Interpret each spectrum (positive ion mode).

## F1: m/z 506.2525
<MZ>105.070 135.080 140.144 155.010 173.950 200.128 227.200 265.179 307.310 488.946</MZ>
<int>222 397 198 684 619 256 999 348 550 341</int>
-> Small ions: 140.144 C9H18N+, 105.070 C8H9+. tR 17.7 min.

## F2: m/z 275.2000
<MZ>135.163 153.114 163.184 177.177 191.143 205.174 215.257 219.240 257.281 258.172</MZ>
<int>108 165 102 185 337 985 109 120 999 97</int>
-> Composition C18H27O2+; not identified further. A better scan would help confirm this. Some main peaks are unassigned, so the spectrum may be mixed. tR 17.7 min.

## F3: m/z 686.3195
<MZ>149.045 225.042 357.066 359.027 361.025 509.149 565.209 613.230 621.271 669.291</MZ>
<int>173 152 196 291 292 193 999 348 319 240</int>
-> Losses from the precursor: NH3 to 669.291. tR 17.8 min.

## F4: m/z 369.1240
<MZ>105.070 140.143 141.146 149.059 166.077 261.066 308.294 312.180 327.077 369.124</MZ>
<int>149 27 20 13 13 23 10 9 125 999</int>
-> Likely 2-Isopropylphenyl diphenyl phosphate, CC(C)c1ccccc1OP(=O)(Oc1ccccc1)Oc1ccccc1 (C21H21O4P, [M+H]+). tR 17.8 min.
Candidates for C21H21O4P [M+H]+, with the chance of each: 2-Isopropylphenyl diphenyl phosphate, CC(C)c1ccccc1OP(=O)(Oc1ccccc1)Oc1ccccc1, p=77%; not listed, p=23%
Fragment ions: 369.124: C21H22O4P+ (precursor); 327.077: C18H16O4P+; 261.066: C14H14O3P+; 105.070: C8H9+

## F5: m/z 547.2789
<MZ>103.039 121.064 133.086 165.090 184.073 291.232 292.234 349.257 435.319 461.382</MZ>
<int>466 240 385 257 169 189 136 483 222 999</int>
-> Small ions: 103.039 C4H7O3+. tR 17.9 min.

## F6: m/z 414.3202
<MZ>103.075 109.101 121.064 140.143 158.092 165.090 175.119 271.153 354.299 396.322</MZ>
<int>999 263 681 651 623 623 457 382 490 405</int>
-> Tentative composition C23H44NO5+. tR 18.0 min.
Fragment ions: 354.299: C21H40NO3+; 271.153: C14H23O5+; 165.090: C10H13O2+; 140.143: C9H18N+; 121.064: C8H9O+; 109.101: C8H13+; 103.075: C5H11O2+

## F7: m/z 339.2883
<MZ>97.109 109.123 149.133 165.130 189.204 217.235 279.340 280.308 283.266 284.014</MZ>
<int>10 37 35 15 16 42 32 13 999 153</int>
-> Tentative composition C21H39O3+. A better scan would help confirm this. tR 18.1 min.

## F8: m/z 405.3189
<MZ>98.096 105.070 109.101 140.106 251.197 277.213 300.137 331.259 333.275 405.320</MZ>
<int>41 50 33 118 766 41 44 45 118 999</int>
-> Small ions: 105.070 C8H9+, 98.096 C6H12N+. tR 18.2 min.

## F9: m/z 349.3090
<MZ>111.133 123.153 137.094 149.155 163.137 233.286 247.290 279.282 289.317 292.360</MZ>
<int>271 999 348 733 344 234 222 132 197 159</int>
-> Composition C23H41O2+; not identified further. A better scan would help confirm this. Some main peaks are unassigned, so the spectrum may be mixed. tR 18.3 min.

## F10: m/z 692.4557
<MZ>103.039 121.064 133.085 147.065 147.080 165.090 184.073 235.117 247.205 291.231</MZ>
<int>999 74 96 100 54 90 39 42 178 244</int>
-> Tentative composition C35H66NO12+. This spectrum alone may not be enough to confirm it. tR 18.3 min.
Candidates for C35H62O12 [M+NH4]+, with the chance of each: CCCCCCCCCc1ccc(OCCOCCOCCOCCOCCOCCOCCOCCOCCOCC(=O)O)cc1, p=21%; CCC(C)CCC(CC)c1ccc(OCCOCCOCCOCCOCCOCCOCCOCCOCCOCC(=O)O)cc1, p=3%; not listed, p=76%
Fragment ions: 291.231: C19H31O2+; 247.205: C17H27O+; 235.117: C10H19O6+; 165.090: C10H13O2+; 147.080: C10H11O+; 147.065: C6H11O4+; 133.085: C6H13O3+; 121.064: C8H9O+; 103.039: C4H7O3+

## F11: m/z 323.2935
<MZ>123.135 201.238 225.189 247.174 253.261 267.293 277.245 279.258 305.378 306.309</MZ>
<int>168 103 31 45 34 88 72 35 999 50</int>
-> Composition C21H39O2+; not identified further. A better scan would help confirm this. Some main peaks are unassigned, so the spectrum may be mixed. tR 18.4 min.

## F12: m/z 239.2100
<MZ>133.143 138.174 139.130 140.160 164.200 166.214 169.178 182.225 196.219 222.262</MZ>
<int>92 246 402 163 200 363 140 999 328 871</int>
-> Composition C14H27N2O+; not identified further. A better scan would help confirm this. Some main peaks are unassigned, so the spectrum may be mixed. tR 18.5 min.

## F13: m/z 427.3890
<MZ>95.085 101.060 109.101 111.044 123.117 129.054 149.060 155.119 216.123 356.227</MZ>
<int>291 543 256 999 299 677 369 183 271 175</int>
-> Tentative composition C25H51N2O3+. A better scan would help confirm this. tR 18.6 min.
Fragment ions: 149.060: C9H9O2+; 129.054: C6H9O3+; 123.117: C9H15+; 111.044: C6H7O2+; 109.101: C8H13+; 101.060: C5H9O2+; 95.085: C7H11+

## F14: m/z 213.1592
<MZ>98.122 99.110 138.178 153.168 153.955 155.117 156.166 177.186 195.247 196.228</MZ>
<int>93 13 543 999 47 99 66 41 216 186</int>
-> Composition C11H21N2O2+; not identified further. A better scan would help confirm this. Some main peaks are unassigned, so the spectrum may be mixed. tR 18.6 min.

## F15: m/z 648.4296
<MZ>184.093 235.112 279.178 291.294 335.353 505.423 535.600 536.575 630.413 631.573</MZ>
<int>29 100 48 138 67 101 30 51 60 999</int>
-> Composition C33H62NO11+; not identified further. A better scan would help confirm this. Some main peaks are unassigned, so the spectrum may be mixed. tR 18.8 min.

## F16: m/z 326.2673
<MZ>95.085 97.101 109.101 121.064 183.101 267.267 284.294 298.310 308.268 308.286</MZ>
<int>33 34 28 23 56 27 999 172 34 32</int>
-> Tentative composition C19H36NO3+. A better scan would help confirm this. tR 19.0 min.

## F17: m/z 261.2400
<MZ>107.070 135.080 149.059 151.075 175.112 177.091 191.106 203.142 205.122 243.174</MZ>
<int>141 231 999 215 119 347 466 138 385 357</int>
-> Unknown. tR 19.0 min.

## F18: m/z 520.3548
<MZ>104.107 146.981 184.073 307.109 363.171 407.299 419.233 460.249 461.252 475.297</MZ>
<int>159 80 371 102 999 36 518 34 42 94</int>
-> Tentative composition C30H51NO4P+. tR 19.1 min.
Fragment ions: 475.297: C28H44O4P+; 419.233: C24H36O4P+; 363.171: C20H28O4P+; 307.109: C16H20O4P+; 184.073: C5H15NO4P+

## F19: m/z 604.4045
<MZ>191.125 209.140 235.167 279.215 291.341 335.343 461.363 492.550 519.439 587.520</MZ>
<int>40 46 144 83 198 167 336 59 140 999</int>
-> Tentative composition C31H58NO10+. A better scan would help confirm this. Some main peaks are unassigned, so the spectrum may be mixed. tR 19.1 min.

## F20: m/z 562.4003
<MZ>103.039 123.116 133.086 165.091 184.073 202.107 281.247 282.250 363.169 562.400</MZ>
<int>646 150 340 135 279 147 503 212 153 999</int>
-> Small ions: 123.116 C9H15+, 103.039 C4H7O3+. tR 19.2 min.

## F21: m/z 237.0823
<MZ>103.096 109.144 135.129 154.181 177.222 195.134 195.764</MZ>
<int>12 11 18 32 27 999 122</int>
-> Likely calcium adduct ion: CaC8H21O3S+. A better scan would help confirm this. tR 19.2 min.

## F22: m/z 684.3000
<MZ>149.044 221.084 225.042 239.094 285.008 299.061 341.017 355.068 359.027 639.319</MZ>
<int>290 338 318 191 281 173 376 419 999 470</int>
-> Likely siloxane background ion. tR 19.2 min.

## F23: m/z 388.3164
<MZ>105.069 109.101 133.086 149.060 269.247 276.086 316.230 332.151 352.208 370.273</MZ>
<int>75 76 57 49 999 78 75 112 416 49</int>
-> Small ions: 109.101 C8H13+, 105.069 C8H9+. tR 19.3 min.

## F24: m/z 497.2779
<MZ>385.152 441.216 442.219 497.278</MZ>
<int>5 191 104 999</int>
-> Ion C28H43NaO4P+, likely [M+Na]+ of C28H43O4P; structure open. Class: Organic phosphoric acids and derivatives. Another ion of the same compound would help confirm this. tR 19.3 min.
Fragment ions: 497.278: C28H43NaO4P+ (precursor); 441.216: C24H35NaO4P+

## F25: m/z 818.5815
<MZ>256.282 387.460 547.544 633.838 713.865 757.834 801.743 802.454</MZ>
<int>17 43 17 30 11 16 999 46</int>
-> Composition C40H84NO15+; not identified further. A better scan would help confirm this. Some main peaks are unassigned, so the spectrum may be mixed. tR 19.4 min.

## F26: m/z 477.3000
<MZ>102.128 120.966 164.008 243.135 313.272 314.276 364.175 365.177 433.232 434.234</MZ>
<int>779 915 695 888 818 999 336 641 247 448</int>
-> Small ions: 102.128 C6H16N+. tR 19.4 min.

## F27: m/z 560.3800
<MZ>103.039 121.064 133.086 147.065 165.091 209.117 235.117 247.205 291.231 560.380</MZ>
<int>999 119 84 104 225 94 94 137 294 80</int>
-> Tentatively CCCCCCCCCc1ccc(OCCOCCOCCOCCOCCOCCOCC(=O)O)cc1 or a related isomer (C29H50O9, [M+NH4]+). tR 19.4 min.
Candidates for C29H50O9 [M+NH4]+, with the chance of each: CCCCCCCCCc1ccc(OCCOCCOCCOCCOCCOCCOCC(=O)O)cc1, p=20%; CCC(C)CCC(CC)c1ccc(OCCOCCOCCOCCOCCOCCOCC(=O)O)cc1, p=6%; not listed, p=74%
Fragment ions: 560.380: C29H54NO9+ (precursor); 291.231: C19H31O2+; 247.205: C17H27O+; 235.117: C10H19O6+; 209.117: C12H17O3+; 165.091: C10H13O2+; 147.065: C6H11O4+; 133.086: C6H13O3+; 121.064: C8H9O+; 103.039: C4H7O3+

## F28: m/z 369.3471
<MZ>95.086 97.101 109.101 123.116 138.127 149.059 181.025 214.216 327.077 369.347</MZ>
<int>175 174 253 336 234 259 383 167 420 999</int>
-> Small ions: 138.127 C9H16N+, 123.116 C9H15+, 109.101 C8H13+, 97.101 C7H13+, 95.086 C7H11+. tR 19.5 min.

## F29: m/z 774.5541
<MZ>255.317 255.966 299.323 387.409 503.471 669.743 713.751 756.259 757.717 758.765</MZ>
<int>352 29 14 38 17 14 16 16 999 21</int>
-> Composition C38H80NO14+; not identified further. A better scan would help confirm this. Some main peaks are unassigned, so the spectrum may be mixed. tR 19.6 min.

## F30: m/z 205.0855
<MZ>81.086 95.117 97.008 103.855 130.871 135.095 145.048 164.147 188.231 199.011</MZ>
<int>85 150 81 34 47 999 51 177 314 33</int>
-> Composition C12H13O3+; not identified further. A better scan would help confirm this. Some main peaks are unassigned, so the spectrum may be mixed. tR 19.8 min.

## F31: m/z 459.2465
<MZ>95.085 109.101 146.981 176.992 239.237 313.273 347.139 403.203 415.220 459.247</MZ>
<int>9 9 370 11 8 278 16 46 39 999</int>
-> Tentatively C=COP(=O)(O)OCC(O)COC(=O)CCCCCCCCCCCCCCC or a related isomer (C21H41O7P, [M+Na]+). Class: Glycerophospholipids. tR 19.9 min.
Candidates for C21H41O7P [M+Na]+, with the chance of each: C=COP(=O)(O)OCC(O)COC(=O)CCCCCCCCCCCCCCC, p=25%; CCCCCCCCCCCCCCCC(=O)OCC(O)COP1(=O)OCCO1 (in silico), p=10%; not listed, p=65%
Fragment ions: 459.247: C21H41NaO7P+ (precursor); 415.220: C19H37NaO6P+; 313.273: C19H37O3+; 146.981: C2H5NaO4P+

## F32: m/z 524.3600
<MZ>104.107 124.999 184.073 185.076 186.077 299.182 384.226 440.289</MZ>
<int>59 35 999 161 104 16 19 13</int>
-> Composition C26H53NO7P+; not identified further. Class: Glycerophospholipids. The selected precursor is its M+2 isotope peak. tR 20.0 min.

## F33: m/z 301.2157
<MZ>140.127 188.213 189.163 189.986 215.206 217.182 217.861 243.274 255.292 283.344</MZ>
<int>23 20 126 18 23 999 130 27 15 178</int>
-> Composition C20H29O2+; not identified further. A better scan would help confirm this. Some main peaks are unassigned, so the spectrum may be mixed. tR 20.1 min.

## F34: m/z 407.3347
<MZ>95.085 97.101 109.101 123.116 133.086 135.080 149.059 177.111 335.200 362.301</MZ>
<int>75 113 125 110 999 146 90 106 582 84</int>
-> Ion C22H47O6+, likely [M+H]+ of C22H46O6; structure open. Class: Organooxygen compounds. tR 20.1 min.
Candidates for C22H46O6 [M+H]+, with the chance of each: Laureth-5, CCCCCCCCCCCCOCCOCCOCCOCCOCCO, p=20%; not listed, p=80%
Fragment ions: 135.080: C9H11O+; 123.116: C9H15+; 109.101: C8H13+; 97.101: C7H13+; 95.085: C7H11+

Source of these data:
Organism or sample type: Homo sapiens
Acquired on: LTQ Orbitrap Velos
Material: primary human airway epithelial cells
Time: 36 h
Treatment: icMERS-CoV infection
Method: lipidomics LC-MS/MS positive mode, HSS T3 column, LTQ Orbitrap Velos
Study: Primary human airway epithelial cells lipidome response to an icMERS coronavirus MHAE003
